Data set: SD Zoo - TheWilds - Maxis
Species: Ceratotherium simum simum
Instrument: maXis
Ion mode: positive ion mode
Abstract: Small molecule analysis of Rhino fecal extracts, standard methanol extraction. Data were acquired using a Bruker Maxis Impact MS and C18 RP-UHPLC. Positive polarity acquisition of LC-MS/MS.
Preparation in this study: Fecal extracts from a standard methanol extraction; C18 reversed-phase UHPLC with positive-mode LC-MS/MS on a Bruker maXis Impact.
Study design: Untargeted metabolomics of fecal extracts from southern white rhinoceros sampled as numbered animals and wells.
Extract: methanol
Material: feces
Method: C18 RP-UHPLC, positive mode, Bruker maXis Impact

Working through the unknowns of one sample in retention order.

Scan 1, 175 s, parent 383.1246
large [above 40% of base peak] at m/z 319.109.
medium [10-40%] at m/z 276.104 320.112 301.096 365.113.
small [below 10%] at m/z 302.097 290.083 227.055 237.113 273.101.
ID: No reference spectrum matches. Tentative formulas, best first: C20H19N2O6+ (93% of fragment height). If right, neutral C20H18N2O6, [M+H]+. Under C20H19N2O6+: fragment formulas: 365.113 C20H17N2O5+, 319.109 C19H15N2O3+, 290.083 C18H12NO3+, 276.104 C18H14NO2+, 227.055 C10H11O6+. Losses from the precursor: H2O to 365.113, CH2O2 + H2O to 319.109.

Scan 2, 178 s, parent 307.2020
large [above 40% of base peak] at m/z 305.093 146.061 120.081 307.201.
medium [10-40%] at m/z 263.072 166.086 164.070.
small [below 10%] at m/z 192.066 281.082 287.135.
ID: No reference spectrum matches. No confident formula.

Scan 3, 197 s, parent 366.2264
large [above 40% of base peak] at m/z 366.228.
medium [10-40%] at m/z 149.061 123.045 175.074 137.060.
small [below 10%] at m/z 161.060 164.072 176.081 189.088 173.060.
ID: C20H32NO5+; most likely C20H31NO5 as [M+H]+. No structure assigned. Confidence 0.78.
Assigned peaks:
  366.228: precursor
  173.060: C11H9O2+
  164.072: C9H10NO2+
  161.060: C10H9O2+
  149.061: C9H9O2+
  137.060: C8H9O2+
